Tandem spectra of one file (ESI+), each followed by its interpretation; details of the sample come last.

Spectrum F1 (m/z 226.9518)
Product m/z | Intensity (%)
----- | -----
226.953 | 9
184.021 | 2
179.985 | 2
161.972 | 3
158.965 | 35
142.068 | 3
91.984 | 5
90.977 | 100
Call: Reads as inorganic or metal-containing ion. Estimated probability 0.80. Elutes at 14.6 min.

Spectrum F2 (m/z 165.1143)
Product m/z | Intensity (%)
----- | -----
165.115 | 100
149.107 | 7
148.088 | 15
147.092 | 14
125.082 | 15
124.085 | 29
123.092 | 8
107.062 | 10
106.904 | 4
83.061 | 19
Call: Composition C8H13N4+; not identified further. A better scan would help confirm this. Elutes at 14.7 min.

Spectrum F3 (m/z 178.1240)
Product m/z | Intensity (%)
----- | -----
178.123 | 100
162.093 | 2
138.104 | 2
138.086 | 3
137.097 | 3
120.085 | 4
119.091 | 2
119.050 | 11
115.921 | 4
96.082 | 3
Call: Likely formula C11H15NO ([M+H]+, ion C11H16NO+). A better scan would help confirm this. Estimated probability 0.83. Elutes at 14.7 min.
Annotated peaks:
  96.082 C6H10N+ (C5H6O lost)
  119.050 C8H7O+ (C3H9N lost)
  137.097 C9H13O+ (C2H3N lost)
  162.093 C10H12NO+ (CH4 lost)
  178.123 precursor

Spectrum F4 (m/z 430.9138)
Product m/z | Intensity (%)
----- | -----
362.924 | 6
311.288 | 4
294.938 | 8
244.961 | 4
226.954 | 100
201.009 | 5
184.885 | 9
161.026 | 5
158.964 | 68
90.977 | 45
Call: Likely salt cluster ion: C6H6O12Na7+. Estimated probability 0.84. Elutes at 14.7 min.

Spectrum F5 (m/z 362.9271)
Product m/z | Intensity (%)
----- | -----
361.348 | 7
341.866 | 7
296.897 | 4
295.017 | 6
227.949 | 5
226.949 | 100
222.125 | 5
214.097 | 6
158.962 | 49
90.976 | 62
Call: Reads as inorganic or metal-containing ion. Estimated probability 0.80. Elutes at 14.7 min.

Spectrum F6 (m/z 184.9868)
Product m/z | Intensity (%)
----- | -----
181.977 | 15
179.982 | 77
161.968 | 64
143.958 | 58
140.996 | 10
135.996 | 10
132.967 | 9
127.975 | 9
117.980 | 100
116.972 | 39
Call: Reads as inorganic or metal-containing ion. Estimated probability 0.80. Elutes at 14.7 min.

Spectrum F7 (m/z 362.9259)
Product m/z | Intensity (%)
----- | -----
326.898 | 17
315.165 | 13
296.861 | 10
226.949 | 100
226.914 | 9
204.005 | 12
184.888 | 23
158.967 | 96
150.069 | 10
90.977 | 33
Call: Reads as inorganic or metal-containing ion. Estimated probability 0.80. Elutes at 14.7 min.

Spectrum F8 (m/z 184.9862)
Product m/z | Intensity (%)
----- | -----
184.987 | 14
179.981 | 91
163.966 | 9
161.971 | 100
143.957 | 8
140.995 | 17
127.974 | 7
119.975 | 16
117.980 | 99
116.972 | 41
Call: Reads as inorganic or metal-containing ion. Estimated probability 0.80. Elutes at 14.7 min.

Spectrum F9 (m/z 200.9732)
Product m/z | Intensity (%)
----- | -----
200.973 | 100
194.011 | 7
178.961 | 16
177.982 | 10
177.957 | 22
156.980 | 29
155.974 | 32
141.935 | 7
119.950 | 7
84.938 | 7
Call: Reads as inorganic or metal-containing ion. A better scan would help confirm this. Estimated probability 0.77. Elutes at 14.7 min.

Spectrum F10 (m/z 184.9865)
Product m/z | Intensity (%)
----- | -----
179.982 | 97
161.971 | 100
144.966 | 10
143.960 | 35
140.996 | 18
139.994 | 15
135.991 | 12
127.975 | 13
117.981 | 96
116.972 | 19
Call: Reads as inorganic or metal-containing ion. Estimated probability 0.80. Elutes at 14.8 min.

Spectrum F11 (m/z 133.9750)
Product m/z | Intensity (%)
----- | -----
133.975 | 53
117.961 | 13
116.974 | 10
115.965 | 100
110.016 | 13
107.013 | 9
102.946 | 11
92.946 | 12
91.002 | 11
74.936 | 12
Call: Reads as inorganic or metal-containing ion. Estimated probability 0.80. Elutes at 14.8 min.

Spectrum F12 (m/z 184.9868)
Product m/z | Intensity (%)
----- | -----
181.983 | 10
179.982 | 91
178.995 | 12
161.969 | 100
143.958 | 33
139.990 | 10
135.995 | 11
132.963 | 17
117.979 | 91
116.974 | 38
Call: Reads as inorganic or metal-containing ion. Estimated probability 0.80. Elutes at 14.8 min.

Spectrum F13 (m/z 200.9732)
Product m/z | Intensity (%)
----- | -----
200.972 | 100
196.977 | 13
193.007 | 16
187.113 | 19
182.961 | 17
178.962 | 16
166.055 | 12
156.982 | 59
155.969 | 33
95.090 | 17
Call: Reads as inorganic or metal-containing ion. A better scan would help confirm this. Estimated probability 0.77. Elutes at 14.8 min.

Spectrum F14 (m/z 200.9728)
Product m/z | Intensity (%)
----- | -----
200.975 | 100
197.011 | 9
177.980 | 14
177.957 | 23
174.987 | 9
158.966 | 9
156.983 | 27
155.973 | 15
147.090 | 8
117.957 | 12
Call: Reads as inorganic or metal-containing ion. A better scan would help confirm this. Estimated probability 0.78. Elutes at 14.8 min.

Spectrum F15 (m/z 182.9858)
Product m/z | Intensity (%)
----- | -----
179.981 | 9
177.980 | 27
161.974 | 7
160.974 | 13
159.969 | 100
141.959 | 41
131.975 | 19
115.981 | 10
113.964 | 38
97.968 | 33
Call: Reads as inorganic or metal-containing ion. Estimated probability 0.80. Elutes at 14.8 min.

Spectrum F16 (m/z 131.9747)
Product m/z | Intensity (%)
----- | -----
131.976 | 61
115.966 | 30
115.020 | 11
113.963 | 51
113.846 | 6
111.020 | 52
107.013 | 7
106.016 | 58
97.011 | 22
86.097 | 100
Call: Likely iron adduct ion: FeC2H6NO2+. A better scan would help confirm this. Estimated probability 0.92. Elutes at 14.8 min.

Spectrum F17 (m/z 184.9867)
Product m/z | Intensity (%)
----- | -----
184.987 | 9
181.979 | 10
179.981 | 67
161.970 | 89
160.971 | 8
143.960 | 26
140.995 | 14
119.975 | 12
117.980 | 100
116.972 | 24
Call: Reads as inorganic or metal-containing ion. Estimated probability 0.80. Elutes at 14.8 min.

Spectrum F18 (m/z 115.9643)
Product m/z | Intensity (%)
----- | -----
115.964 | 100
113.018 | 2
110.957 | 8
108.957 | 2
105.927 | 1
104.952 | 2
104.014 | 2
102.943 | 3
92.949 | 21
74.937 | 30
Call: Reads as inorganic or metal-containing ion. Estimated probability 0.80. Elutes at 14.8 min.

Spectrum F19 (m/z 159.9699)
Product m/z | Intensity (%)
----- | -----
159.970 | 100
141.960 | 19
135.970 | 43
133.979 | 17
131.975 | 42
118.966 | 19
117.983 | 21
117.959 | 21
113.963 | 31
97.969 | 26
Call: Tentative composition C4H2NO4S+. Elutes at 14.8 min.

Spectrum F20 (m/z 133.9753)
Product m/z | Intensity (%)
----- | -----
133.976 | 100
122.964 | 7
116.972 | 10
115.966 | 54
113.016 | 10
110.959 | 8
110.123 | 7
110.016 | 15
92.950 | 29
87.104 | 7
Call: Reads as inorganic or metal-containing ion. Estimated probability 0.80. Elutes at 14.9 min.

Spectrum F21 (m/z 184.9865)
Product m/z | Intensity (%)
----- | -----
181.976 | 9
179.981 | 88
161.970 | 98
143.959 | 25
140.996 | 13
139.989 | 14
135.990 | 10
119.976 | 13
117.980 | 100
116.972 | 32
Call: Reads as inorganic or metal-containing ion. Estimated probability 0.80. Elutes at 14.9 min.

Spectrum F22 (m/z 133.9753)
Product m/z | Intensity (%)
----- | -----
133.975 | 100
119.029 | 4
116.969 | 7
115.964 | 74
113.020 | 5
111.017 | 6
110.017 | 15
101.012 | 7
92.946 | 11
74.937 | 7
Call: Reads as inorganic or metal-containing ion. A better scan would help confirm this. Estimated probability 0.78. Elutes at 14.9 min.

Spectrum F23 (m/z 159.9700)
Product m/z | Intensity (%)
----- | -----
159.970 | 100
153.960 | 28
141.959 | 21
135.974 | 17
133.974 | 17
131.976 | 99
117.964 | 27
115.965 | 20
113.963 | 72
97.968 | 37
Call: Tentative composition C4H2NO4S+. Estimated probability 0.79. Elutes at 14.9 min.
Annotated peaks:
  113.963 C3NO2S+ (CH2O2 lost)
  131.976 C3H2NO3S+ (CO lost)
  141.959 C4NO3S+ (H2O lost)
  159.970 precursor

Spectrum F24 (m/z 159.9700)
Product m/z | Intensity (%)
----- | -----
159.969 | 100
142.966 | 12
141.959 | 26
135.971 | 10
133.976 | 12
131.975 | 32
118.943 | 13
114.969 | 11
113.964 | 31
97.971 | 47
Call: Neutral losses: H2O to 141.959, CO to 131.975, CH2O2 to 113.964. Elutes at 14.9 min.

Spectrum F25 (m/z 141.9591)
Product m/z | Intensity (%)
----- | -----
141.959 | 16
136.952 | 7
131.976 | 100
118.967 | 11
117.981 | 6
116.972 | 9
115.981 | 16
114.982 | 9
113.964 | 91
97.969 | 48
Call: Reads as inorganic or metal-containing ion. Estimated probability 0.80. Elutes at 14.9 min.

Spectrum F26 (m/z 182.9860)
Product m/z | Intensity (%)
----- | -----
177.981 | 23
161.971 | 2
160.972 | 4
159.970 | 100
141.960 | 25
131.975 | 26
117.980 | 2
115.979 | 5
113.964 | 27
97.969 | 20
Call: Reads as inorganic or metal-containing ion. Estimated probability 0.80. Elutes at 14.9 min.

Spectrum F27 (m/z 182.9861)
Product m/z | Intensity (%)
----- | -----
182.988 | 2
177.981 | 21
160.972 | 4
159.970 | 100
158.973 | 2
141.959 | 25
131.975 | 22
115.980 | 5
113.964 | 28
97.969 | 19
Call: Reads as inorganic or metal-containing ion. Estimated probability 0.80. Elutes at 14.9 min.

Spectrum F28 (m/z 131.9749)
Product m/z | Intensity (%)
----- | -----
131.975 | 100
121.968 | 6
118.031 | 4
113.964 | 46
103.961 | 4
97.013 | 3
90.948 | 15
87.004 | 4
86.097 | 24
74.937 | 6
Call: Reads as inorganic or metal-containing ion. Estimated probability 0.80. Elutes at 14.9 min.

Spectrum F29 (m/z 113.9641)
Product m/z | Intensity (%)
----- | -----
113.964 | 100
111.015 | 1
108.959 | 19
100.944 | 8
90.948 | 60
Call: Reads as inorganic or metal-containing ion. Estimated probability 0.80. Elutes at 14.9 min.

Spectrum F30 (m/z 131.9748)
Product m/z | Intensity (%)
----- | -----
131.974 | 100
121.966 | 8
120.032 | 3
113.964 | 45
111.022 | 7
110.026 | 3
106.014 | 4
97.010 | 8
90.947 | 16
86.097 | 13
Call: Reads as inorganic or metal-containing ion. Estimated probability 0.80. Elutes at 14.9 min.

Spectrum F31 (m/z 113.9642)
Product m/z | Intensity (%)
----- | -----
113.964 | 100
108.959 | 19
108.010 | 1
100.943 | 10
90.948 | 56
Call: Likely iron adduct ion: FeC2H4NO+. Estimated probability 0.96. Elutes at 14.9 min.

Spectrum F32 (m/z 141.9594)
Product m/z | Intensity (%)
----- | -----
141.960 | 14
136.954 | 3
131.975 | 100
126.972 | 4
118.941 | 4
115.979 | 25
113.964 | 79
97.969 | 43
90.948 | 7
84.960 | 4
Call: Reads as inorganic or metal-containing ion. Estimated probability 0.80. Elutes at 14.9 min.

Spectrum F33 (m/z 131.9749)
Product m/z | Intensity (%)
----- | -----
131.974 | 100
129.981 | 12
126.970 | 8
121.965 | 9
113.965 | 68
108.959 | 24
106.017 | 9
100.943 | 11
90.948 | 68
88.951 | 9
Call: Reads as inorganic or metal-containing ion. Estimated probability 0.80. Elutes at 15.0 min.

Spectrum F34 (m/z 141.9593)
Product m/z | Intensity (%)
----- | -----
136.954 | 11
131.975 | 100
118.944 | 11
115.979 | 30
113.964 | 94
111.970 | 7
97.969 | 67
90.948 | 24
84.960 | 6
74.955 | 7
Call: Reads as inorganic or metal-containing ion. Estimated probability 0.80. Elutes at 15.0 min.

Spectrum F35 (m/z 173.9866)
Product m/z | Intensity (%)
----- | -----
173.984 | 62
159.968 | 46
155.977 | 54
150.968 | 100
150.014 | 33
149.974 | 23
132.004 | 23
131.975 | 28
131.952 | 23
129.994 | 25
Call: Reads as inorganic or metal-containing ion. A better scan would help confirm this. Estimated probability 0.71. Elutes at 15.0 min.

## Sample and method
Source: Mus musculus
Instrument: maXis
Preparation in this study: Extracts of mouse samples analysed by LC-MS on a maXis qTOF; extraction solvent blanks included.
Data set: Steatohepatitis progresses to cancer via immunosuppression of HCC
